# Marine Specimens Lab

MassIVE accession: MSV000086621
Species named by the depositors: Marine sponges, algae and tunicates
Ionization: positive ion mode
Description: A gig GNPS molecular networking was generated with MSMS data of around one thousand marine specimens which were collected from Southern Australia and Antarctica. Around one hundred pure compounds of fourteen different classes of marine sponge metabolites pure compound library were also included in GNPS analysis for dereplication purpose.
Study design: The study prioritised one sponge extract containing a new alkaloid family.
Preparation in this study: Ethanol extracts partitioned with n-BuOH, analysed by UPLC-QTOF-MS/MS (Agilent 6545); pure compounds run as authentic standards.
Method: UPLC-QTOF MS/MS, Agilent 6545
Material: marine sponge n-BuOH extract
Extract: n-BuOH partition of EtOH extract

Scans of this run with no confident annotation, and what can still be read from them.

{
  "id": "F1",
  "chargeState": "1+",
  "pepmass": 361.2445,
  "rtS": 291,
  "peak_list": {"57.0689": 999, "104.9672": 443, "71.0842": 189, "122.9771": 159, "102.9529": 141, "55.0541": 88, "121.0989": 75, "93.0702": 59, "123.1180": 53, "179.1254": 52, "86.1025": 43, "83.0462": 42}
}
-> Fragments with one fitting formula: 123.1180 C9H15+, 93.0702 C7H9+, 71.0842 C5H11+, 57.0689 C4H9+, 55.0541 C4H7+.

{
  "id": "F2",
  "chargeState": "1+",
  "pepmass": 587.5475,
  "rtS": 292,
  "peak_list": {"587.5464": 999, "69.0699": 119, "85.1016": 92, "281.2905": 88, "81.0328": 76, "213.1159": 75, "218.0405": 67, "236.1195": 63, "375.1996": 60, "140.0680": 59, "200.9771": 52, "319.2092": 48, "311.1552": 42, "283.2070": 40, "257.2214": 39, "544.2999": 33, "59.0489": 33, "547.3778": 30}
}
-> The ion is C36H72N2NaO2+. This ion alone may not settle the call.

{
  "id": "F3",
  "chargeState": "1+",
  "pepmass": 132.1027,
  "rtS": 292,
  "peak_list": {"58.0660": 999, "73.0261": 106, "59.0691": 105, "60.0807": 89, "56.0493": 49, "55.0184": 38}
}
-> Best ion formula, uncertain: C6H14NO2+.
Peak assignments: 56.0493 = C3H6N+ (C3H8O2 lost) | 58.0660 = C3H8N+ (C3H6O2 lost) | 60.0807 = C3H10N+ (C3H4O2 lost)
Candidates, with the chance of each: (2-methoxy-2-oxoethyl)-trimethylazanium, COC(=O)C[N+](C)(C)C as [M]+: 14% | (3-hydroxy-2-oxopropyl)-trimethylazanium, C[N+](C)(C)CC(=O)CO as [M]+: 5% | Beta-alanine betaine, C[N+](C)(C)CCC(=O)[O-] as [M]+: 4% | something else: 77%

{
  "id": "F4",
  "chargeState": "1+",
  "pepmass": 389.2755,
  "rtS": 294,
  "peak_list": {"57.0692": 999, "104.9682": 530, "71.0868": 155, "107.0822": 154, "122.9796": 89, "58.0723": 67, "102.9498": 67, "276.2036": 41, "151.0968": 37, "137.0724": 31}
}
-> Fragments with one fitting formula: 71.0868 C5H11+, 57.0692 C4H9+.

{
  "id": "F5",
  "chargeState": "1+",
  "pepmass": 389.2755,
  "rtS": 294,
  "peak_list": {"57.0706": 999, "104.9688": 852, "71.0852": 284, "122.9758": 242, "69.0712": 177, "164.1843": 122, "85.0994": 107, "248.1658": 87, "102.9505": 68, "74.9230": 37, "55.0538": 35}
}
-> Fragments with one fitting formula: 71.0852 C5H11+, 69.0712 C5H9+, 57.0706 C4H9+.

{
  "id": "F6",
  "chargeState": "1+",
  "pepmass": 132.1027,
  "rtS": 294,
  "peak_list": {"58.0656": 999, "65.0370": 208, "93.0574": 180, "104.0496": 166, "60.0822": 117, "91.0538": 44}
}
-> Best ion formula, uncertain: C6H14NO2+. This scan alone may not settle the call.
Peak assignments: 58.0656 = C3H8N+ (C3H6O2 lost) | 65.0370 = C5H5+ (CH9NO2 lost)

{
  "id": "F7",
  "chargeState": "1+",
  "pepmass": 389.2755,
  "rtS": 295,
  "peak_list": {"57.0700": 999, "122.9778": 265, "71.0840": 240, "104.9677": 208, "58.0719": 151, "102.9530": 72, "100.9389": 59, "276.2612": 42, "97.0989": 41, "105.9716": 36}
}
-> Fragments with one fitting formula: 71.0840 C5H11+, 57.0700 C4H9+.

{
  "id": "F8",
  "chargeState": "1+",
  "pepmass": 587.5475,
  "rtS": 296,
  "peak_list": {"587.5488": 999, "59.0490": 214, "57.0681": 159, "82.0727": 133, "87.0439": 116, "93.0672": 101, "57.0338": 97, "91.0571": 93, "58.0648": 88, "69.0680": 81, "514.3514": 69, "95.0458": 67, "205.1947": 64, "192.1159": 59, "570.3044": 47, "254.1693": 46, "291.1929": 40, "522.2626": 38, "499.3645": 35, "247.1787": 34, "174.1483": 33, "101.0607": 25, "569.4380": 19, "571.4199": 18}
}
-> [M+Na]+ of C36H72N2O2; a weak lead is N-[2-(hexadecanoylamino)ethyl]octadecanamide, CCCCCCCCCCCCCCCCCC(=O)NCCNC(=O)CCCCCCCCCCCCCCC or something close to it. This ion alone may not settle the call.
Peak assignments: 57.0338 = C3H5O+ | 58.0648 = C3H8N+ | 59.0490 = C3H7O+ | 87.0439 = C4H7O2+ | 95.0458 = C4H8NaO+ | 101.0607 = C5H9O2+ | 174.1483 = C9H20NO2+ | 205.1947 = C15H25+ | 587.5488 = C36H72N2NaO2+ precursor
